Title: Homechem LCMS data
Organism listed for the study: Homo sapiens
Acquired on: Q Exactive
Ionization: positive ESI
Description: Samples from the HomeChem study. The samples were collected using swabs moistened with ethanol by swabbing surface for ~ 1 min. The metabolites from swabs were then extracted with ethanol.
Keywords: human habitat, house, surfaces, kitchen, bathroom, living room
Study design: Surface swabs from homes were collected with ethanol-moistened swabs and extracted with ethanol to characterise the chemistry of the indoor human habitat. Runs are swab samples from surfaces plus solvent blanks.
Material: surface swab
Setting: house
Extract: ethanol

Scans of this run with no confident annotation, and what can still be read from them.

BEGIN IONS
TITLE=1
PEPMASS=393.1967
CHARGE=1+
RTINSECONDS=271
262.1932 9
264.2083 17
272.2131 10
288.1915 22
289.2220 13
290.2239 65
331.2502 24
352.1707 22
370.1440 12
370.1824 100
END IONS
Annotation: Unassigned.

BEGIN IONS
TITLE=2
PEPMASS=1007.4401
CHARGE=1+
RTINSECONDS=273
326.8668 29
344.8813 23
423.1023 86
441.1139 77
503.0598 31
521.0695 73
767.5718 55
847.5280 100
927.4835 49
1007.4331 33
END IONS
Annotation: Mass differences fit SO3 to 927.4835.

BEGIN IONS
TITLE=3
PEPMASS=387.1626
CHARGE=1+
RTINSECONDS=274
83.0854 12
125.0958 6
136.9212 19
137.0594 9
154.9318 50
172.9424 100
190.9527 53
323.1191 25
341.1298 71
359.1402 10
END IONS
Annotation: Low-mass fragments fit 125.0958 C8H13O+, 83.0854 C6H11+.

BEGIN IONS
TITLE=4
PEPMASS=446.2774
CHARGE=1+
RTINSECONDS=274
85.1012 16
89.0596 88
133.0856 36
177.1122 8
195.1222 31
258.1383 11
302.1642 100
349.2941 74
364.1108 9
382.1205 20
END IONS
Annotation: Ion formula probably C19H44NO8S+. Likely class: Organic sulfuric acids and derivatives. Confidence 0.89.
Fragment ions: 85.1012: C6H13+; 89.0596: C4H9O2+; 177.1122: C8H17O4+; 195.1222: C8H19O5+; 349.2941: C19H41O5+ loss of H3NO3S

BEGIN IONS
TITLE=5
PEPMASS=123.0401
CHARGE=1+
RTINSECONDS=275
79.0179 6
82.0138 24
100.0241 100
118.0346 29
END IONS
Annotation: Likely magnesium adduct ion: MgC4H7N2O+. Confidence 0.92.

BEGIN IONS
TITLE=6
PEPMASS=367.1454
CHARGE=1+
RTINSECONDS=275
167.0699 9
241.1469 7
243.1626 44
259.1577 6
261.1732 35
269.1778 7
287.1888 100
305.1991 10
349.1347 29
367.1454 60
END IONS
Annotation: Mass differences fit H2O to 349.1347, SO3 to 287.1888.

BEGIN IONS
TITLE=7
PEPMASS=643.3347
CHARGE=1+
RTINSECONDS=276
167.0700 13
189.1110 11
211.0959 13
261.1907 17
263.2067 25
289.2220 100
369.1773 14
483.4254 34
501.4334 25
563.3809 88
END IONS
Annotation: Low-mass fragments fit 167.0700 C9H11O3+.

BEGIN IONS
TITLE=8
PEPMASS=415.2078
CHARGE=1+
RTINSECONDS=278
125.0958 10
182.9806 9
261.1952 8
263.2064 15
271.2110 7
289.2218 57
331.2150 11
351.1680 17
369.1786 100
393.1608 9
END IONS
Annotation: Low-mass fragments fit 125.0958 C8H13O+.

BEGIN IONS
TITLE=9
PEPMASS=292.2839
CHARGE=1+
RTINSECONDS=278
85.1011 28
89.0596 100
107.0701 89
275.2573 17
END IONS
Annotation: [M+NH4]+ of C16H34O3; a weak lead is 2-(2-dodecoxyethoxy)ethanol, CCCCCCCCCCCCOCCOCCO or something close to it. Confidence 0.54.
Ranked candidates for C16H34O3 [M+NH4]+: 2-(2-dodecoxyethoxy)ethanol, CCCCCCCCCCCCOCCOCCO (0.54); 2-[2-(10-methylundecoxy)ethoxy]ethanol, CC(C)CCCCCCCCCOCCOCCO (0.04); 2-[2-(9-methylundecoxy)ethoxy]ethanol, CCC(C)CCCCCCCCOCCOCCO (0.03); none of these (0.39)
Fragment ions: 85.1011: C6H13+; 107.0701: C4H11O3+; 275.2573: C16H35O3+ loss of NH3

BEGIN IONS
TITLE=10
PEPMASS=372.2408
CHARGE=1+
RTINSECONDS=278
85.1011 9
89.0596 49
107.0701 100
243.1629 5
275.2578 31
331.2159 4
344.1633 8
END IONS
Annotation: Likely 2-(2-dodecoxyethoxy)ethyl hydrogen sulfate, CCCCCCCCCCCCOCCOCCOS(=O)(=O)O or a close isomer (C16H34O6S, [M+NH4]+). Confidence 0.73.
Ranked candidates for C16H34O6S [M+NH4]+: 2-(2-dodecoxyethoxy)ethyl hydrogen sulfate, CCCCCCCCCCCCOCCOCCOS(=O)(=O)O (0.73); none of these (0.27)
Fragment ions: 85.1011: C6H13+; 89.0596: C4H9O2+; 107.0701: C4H11O3+; 275.2578: C16H35O3+ loss of H3NO3S

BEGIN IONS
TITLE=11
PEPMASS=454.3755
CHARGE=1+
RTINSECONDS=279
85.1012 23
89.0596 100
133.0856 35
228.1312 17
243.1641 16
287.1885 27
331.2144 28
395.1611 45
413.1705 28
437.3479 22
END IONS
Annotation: Low-mass fragments fit 89.0596 C4H9O2+, 85.1012 C6H13+. Commonly read as 89.0596 (polyethylene glycol unit), though other structures fit.

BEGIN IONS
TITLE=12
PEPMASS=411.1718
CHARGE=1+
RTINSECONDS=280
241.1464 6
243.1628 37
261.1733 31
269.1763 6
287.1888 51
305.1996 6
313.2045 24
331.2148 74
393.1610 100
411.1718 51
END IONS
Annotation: Mass differences fit H2O to 393.1610, SO3 to 331.2148.

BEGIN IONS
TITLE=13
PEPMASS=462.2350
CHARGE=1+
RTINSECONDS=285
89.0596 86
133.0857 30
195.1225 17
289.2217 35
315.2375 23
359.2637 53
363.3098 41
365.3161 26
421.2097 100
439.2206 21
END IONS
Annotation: Low-mass fragments fit 89.0596 C4H9O2+. Commonly read as 89.0596 (polyethylene glycol unit), though other structures fit.

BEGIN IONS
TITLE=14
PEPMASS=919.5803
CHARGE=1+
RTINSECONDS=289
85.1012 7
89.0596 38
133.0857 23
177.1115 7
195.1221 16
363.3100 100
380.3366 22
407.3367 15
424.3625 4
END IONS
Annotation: Low-mass fragments fit 89.0596 C4H9O2+, 85.1012 C6H13+. Commonly read as 89.0596 (polyethylene glycol unit), though other structures fit.

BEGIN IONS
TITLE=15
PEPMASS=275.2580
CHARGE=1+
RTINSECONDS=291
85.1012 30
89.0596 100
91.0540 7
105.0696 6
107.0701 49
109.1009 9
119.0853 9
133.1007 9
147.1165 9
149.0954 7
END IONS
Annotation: [M+H]+ of C16H34O3; a weak lead is 2-(2-dodecoxyethoxy)ethanol, CCCCCCCCCCCCOCCOCCO or something close to it. Likely class: Organooxygen compounds. Confidence 0.51.
Ranked candidates for C16H34O3 [M+H]+: 2-(2-dodecoxyethoxy)ethanol, CCCCCCCCCCCCOCCOCCO (0.42); none of these (0.58)
Fragment ions: 85.1012: C6H13+; 107.0701: C4H11O3+; 109.1009: C8H13+

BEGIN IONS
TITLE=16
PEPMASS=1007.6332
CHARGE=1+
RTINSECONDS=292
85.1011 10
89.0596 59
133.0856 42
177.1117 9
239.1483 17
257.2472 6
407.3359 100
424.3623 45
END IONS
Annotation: Low-mass fragments fit 89.0596 C4H9O2+, 85.1011 C6H13+. Commonly read as 89.0596 (polyethylene glycol unit), though other structures fit.

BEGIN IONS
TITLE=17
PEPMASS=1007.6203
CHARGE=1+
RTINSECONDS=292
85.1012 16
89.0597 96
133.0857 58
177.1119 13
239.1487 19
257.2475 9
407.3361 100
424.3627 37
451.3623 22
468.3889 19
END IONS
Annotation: Low-mass fragments fit 89.0597 C4H9O2+, 85.1012 C6H13+. Commonly read as 89.0597 (polyethylene glycol unit), though other structures fit.

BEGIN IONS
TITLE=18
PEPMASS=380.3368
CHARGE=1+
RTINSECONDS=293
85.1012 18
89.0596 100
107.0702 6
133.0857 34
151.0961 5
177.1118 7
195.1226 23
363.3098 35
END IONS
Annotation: Likely 3,6,9,12-Tetraoxatetracosan-1-ol, CCCCCCCCCCCCOCCOCCOCCOCCO or a close isomer (C20H42O5, [M+NH4]+). Confidence 0.83.
Ranked candidates for C20H42O5 [M+NH4]+: 3,6,9,12-Tetraoxatetracosan-1-ol, CCCCCCCCCCCCOCCOCCOCCOCCO (0.83); 2-[2-[2-[2-(3-methylundecoxy)ethoxy]ethoxy]ethoxy]ethanol, CCCCCCCCC(C)CCOCCOCCOCCOCCO (0.06); none of these (0.11)
Fragment ions: 85.1012: C6H13+; 107.0702: C4H11O3+; 151.0961: C6H15O4+; 195.1226: C8H19O5+; 363.3098: C20H43O5+ loss of NH3

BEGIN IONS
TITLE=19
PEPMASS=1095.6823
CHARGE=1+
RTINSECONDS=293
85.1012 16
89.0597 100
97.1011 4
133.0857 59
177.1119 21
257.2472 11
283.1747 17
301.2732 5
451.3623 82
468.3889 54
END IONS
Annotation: Low-mass fragments fit 89.0597 C4H9O2+, 85.1012 C6H13+. Commonly read as 89.0597 (polyethylene glycol unit), though other structures fit.

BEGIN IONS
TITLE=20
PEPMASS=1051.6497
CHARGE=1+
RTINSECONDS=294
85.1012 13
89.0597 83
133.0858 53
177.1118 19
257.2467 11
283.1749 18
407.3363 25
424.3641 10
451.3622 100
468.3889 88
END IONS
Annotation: Low-mass fragments fit 89.0597 C4H9O2+, 85.1012 C6H13+. Commonly read as 89.0597 (polyethylene glycol unit), though other structures fit.

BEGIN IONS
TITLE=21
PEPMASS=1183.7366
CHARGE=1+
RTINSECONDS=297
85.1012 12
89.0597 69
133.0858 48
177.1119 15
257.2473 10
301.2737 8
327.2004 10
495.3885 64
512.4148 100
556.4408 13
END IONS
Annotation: Low-mass fragments fit 89.0597 C4H9O2+, 85.1012 C6H13+. Commonly read as 89.0597 (polyethylene glycol unit), though other structures fit.

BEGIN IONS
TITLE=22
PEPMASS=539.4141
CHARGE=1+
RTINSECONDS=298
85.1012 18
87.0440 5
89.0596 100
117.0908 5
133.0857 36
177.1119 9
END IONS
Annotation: [M+H]+ of C28H58O9; a weak lead is Octaethylene glycol monododecyl ether, CCCCCCCCCCCCOCCOCCOCCOCCOCCOCCOCCOCCO or something close to it. Likely class: Organooxygen compounds. Confidence 0.51.
Ranked candidates for C28H58O9 [M+H]+: Octaethylene glycol monododecyl ether, CCCCCCCCCCCCOCCOCCOCCOCCOCCOCCOCCOCCO (0.45); none of these (0.55)
Fragment ions: 85.1012: C6H13+; 87.0440: C4H7O2+; 89.0596: C4H9O2+; 117.0908: C6H13O2+; 177.1119: C8H17O4+

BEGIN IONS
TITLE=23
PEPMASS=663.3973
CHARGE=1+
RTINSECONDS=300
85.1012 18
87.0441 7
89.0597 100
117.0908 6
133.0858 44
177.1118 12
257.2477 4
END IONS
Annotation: Likely formula C30H62O13S ([M+H]+, ion C30H63O13S+). Confidence 0.83.
Ranked candidates for C30H62O13S [M+H]+: CCCCCCCCCCCCOCCOCCOCCOCCOCCOCCOCCOCCOCCOS(=O)(=O)O (0.45); none of these (0.55)
Fragment ions: 85.1012: C6H13+; 87.0441: C4H7O2+; 89.0597: C4H9O2+; 117.0908: C6H13O2+; 177.1118: C8H17O4+; 257.2477: C16H33O2+

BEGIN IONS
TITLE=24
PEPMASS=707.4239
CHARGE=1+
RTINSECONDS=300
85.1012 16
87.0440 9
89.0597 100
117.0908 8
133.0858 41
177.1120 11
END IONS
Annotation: [M+H]+ of C32H66O14S; a weak lead is CCCCCCCCCCCCOCCOCCOCCOCCOCCOCCOCCOCCOCCOCCOS(=O)(=O)O or something close to it. Confidence 0.64.
Ranked candidates for C32H66O14S [M+H]+: CCCCCCCCCCCCOCCOCCOCCOCCOCCOCCOCCOCCOCCOCCOS(=O)(=O)O (0.64); none of these (0.36)
Fragment ions: 85.1012: C6H13+; 87.0440: C4H7O2+; 89.0597: C4H9O2+; 117.0908: C6H13O2+; 177.1120: C8H17O4+

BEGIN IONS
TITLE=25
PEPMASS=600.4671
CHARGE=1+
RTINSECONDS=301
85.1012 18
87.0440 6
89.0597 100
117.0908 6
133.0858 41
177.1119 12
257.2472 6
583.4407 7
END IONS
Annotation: [M+NH4]+ of C30H62O10; a weak lead is CCCCCCCCCCOCC(C)OCC(C)OCCOCCOCCOCCOCCOCCOCCO or something close to it. Confidence 0.50.
Ranked candidates for C30H62O10 [M+NH4]+: CCCCCCCCCCOCC(C)OCC(C)OCCOCCOCCOCCOCCOCCOCCO (0.50); Polidocanol, CCCCCCCCCCCCOCCOCCOCCOCCOCCOCCOCCOCCOCCO (0.03); none of these (0.47)
Fragment ions: 85.1012: C6H13+; 87.0440: C4H7O2+; 89.0597: C4H9O2+; 117.0908: C6H13O2+; 177.1119: C8H17O4+; 257.2472: C16H33O2+; 583.4407: C30H63O10+ loss of NH3

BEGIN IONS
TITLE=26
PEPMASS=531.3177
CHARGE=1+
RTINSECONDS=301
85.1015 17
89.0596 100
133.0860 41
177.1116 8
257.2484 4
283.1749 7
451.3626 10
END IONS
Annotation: [M+H]+ of C24H50O10S; a weak lead is CCCCCCCCCCCCOCCOCCOCCOCCOCCOCCOS(=O)(=O)O or something close to it. Confidence 0.58.
Ranked candidates for C24H50O10S [M+H]+: CCCCCCCCCCCCOCCOCCOCCOCCOCCOCCOS(=O)(=O)O (0.58); none of these (0.42)
Fragment ions: 85.1015: C6H13+; 89.0596: C4H9O2+; 177.1116: C8H17O4+; 283.1749: C12H27O7+; 451.3626: C24H51O7+ loss of SO3

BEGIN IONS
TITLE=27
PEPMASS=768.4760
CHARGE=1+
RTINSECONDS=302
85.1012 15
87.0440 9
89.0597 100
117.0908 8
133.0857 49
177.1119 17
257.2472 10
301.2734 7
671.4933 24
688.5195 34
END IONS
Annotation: Likely formula C34H70O15S ([M+NH4]+, ion C34H74NO15S+). Confidence 0.79.
Ranked candidates for C34H70O15S [M+NH4]+: CCCCCCCCCCCCOCCOCCOCCOCCOCCOCCOCCOCCOCCOCCOCCOS(=O)(=O)O (0.47); none of these (0.53)
Fragment ions: 85.1012: C6H13+; 87.0440: C4H7O2+; 89.0597: C4H9O2+; 117.0908: C6H13O2+; 177.1119: C8H17O4+; 257.2472: C16H33O2+; 301.2734: C18H37O3+; 671.4933: C34H71O12+ loss of H3NO3S

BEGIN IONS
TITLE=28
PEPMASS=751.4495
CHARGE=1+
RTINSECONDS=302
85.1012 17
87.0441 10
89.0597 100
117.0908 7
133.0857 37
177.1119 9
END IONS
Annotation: [M+H]+ of C34H70O15S; a weak lead is CCCCCCCCCCCCOCCOCCOCCOCCOCCOCCOCCOCCOCCOCCOCCOS(=O)(=O)O or something close to it. Confidence 0.51.
Ranked candidates for C34H70O15S [M+H]+: CCCCCCCCCCCCOCCOCCOCCOCCOCCOCCOCCOCCOCCOCCOCCOS(=O)(=O)O (0.38); none of these (0.62)
Fragment ions: 85.1012: C6H13+; 87.0441: C4H7O2+; 89.0597: C4H9O2+; 117.0908: C6H13O2+; 177.1119: C8H17O4+

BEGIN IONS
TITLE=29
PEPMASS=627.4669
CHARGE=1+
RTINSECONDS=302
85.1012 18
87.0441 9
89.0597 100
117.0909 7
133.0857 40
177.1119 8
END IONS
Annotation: [M+H]+ of C32H66O11; a weak lead is CCCCCCCCCCCCOCCOCCOCCOCCOCCOCCOCCOCCOCCOCCO or something close to it. Confidence 0.51.
Ranked candidates for C32H66O11 [M+H]+: CCCCCCCCCCCCOCCOCCOCCOCCOCCOCCOCCOCCOCCOCCO (0.34); none of these (0.66)
Fragment ions: 85.1012: C6H13+; 87.0441: C4H7O2+; 89.0597: C4H9O2+; 117.0909: C6H13O2+; 177.1119: C8H17O4+

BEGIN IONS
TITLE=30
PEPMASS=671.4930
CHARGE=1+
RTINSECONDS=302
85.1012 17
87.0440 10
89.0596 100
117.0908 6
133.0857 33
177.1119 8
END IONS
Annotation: Ion formula probably C34H71O12+. Likely class: Organooxygen compounds. Confidence 0.80.
Fragment ions: 85.1012: C6H13+; 87.0440: C4H7O2+; 89.0596: C4H9O2+; 117.0908: C6H13O2+; 177.1119: C8H17O4+

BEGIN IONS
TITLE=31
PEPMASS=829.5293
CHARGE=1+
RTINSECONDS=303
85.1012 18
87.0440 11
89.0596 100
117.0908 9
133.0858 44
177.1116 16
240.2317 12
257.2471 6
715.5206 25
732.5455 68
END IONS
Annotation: Low-mass fragments fit 117.0908 C6H13O2+, 89.0596 C4H9O2+, 87.0440 C4H7O2+, 85.1012 C6H13+. Commonly read as 89.0596 (polyethylene glycol unit), though other structures fit.

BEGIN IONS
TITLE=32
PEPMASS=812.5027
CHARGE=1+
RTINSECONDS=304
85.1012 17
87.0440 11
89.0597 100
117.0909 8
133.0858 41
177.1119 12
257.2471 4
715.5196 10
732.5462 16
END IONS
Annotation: [M+NH4]+ of C36H74O16S; a weak lead is CCCCCCCCCCCCOCCOCCOCCOCCOCCOCCOCCOCCOCCOCCOCCOCCOS(=O)(=O)O or something close to it. Confidence 0.55.
Ranked candidates for C36H74O16S [M+NH4]+: CCCCCCCCCCCCOCCOCCOCCOCCOCCOCCOCCOCCOCCOCCOCCOCCOS(=O)(=O)O (0.55); none of these (0.45)
Fragment ions: 85.1012: C6H13+; 87.0440: C4H7O2+; 89.0597: C4H9O2+; 117.0909: C6H13O2+; 177.1119: C8H17O4+; 257.2471: C16H33O2+; 715.5196: C36H75O13+ loss of H3NO3S

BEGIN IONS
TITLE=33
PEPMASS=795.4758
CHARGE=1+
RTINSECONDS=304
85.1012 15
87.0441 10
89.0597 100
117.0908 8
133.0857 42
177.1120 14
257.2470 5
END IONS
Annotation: Ion formula probably C36H75O16S+. Confidence 0.84.
Fragment ions: 85.1012: C6H13+; 87.0441: C4H7O2+; 89.0597: C4H9O2+; 117.0908: C6H13O2+; 177.1120: C8H17O4+; 257.2470: C16H33O2+

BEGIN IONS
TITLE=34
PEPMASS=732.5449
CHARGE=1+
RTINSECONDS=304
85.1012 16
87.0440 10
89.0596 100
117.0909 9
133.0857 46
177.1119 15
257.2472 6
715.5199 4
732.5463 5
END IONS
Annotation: [M+NH4]+ of C36H74O13; a weak lead is CCCCCCCCCCCCOCCOCCOCCOCCOCCOCCOCCOCCOCCOCCOCCOCCO or something close to it. Confidence 0.55.
Ranked candidates for C36H74O13 [M+NH4]+: CCCCCCCCCCCCOCCOCCOCCOCCOCCOCCOCCOCCOCCOCCOCCOCCO (0.55); none of these (0.45)
Fragment ions: 85.1012: C6H13+; 87.0440: C4H7O2+; 89.0596: C4H9O2+; 117.0909: C6H13O2+; 177.1119: C8H17O4+; 257.2472: C16H33O2+; 715.5199: C36H75O13+ loss of NH3; 732.5463: precursor
